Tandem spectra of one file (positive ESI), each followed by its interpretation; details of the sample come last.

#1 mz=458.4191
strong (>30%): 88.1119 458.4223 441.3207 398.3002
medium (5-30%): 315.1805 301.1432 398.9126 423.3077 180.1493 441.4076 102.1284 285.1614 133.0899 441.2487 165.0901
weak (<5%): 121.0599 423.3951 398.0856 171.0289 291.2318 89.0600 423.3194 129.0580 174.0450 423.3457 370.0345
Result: By mass alone: 102.1284 C6H16N+, 88.1119 C5H14N+. No confident formula. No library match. It comes off at 12.1 min.

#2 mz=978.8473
strong (>30%): 978.8415 [C63H112NO6+ precursor]
medium (5-30%): 102.1281
weak (<5%): 961.6471 943.8615 943.7726 961.8046 599.5007 [C39H67O4+] 943.8040 [C63H107O5+ (H2O + NH3 lost)] 925.7800 911.8971 597.5120 892.5842 824.6592 925.5870 925.8087 101.1088
Result: Best ion formula, uncertain: C63H112NO6+. It comes off at 9.9 min.

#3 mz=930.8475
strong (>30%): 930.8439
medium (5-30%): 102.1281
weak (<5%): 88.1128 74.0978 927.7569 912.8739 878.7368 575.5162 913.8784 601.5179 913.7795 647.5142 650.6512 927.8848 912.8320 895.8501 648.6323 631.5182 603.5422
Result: By mass alone: 102.1281 C6H16N+, 88.1128 C5H14N+. No confident formula. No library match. It comes off at 10.2 min.

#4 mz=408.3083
strong (>30%): 149.0226 [C8H5O3+] 391.2822 [C24H39O4+ (NH3 lost)]
medium (5-30%): 167.0332 [C8H7O4+] 279.1586 [C16H23O4+ (C8H19N lost)]
weak (<5%): 261.1464 71.0875 408.3141 [C24H42NO4+ precursor]
Result: C24H42NO4+; most likely C24H38O4 as [M+NH4]+. No structure assigned. Class: Benzene and substituted derivatives. It comes off at 12.1 min.
Chance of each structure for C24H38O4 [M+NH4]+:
- Bis(2-ethylhexyl) terephthalate, CCCCC(CC)COC(=O)c1ccc(C(=O)OCC(CC)CCCC)cc1 0.30
- bis(2-ethylhexyl) benzene-1,3-dicarboxylate, CCCCC(CC)COC(=O)c1cccc(C(=O)OCC(CC)CCCC)c1 0.09
- dioctyl benzene-1,4-dicarboxylate, CCCCCCCCOC(=O)c1ccc(C(=O)OCCCCCCCC)cc1 0.06
- bis(6-methylheptyl) benzene-1,3-dicarboxylate, CC(C)CCCCCOC(=O)c1cccc(C(=O)OCCCCCC(C)C)c1 0.04
- dioctyl benzene-1,3-dicarboxylate, CCCCCCCCOC(=O)c1cccc(C(=O)OCCCCCCCC)c1 0.04
- not listed 0.47

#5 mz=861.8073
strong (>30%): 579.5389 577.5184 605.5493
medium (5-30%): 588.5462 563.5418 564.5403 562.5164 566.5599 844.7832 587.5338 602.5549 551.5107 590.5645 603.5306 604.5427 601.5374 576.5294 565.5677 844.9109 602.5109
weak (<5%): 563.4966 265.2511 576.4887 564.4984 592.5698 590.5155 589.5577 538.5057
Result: Best ion formula, uncertain: C55H106NO5+. The selected precursor is its M+1 isotope peak. It comes off at 10.8 min.

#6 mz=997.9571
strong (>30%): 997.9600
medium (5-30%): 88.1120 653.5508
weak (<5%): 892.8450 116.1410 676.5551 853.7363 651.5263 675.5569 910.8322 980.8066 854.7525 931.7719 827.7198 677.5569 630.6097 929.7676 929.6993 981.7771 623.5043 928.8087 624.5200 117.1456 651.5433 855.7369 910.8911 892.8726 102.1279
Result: By mass alone: 102.1279 C6H16N+, 88.1120 C5H14N+. No confident formula. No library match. It comes off at 10.3 min.

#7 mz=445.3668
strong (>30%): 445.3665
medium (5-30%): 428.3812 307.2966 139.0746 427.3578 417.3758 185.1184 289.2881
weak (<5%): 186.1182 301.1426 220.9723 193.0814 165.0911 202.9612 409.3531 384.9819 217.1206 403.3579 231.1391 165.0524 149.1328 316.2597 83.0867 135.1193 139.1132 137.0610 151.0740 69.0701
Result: Best ion formula, uncertain: C29H49O3+. It comes off at 11.8 min.

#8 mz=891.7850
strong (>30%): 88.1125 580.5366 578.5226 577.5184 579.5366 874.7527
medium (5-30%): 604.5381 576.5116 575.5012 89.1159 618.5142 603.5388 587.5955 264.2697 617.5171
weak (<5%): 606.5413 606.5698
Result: Losses from the precursor: NH3 to 874.7527. By mass alone: 88.1125 C5H14N+. No confident formula. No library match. It comes off at 10.2 min.

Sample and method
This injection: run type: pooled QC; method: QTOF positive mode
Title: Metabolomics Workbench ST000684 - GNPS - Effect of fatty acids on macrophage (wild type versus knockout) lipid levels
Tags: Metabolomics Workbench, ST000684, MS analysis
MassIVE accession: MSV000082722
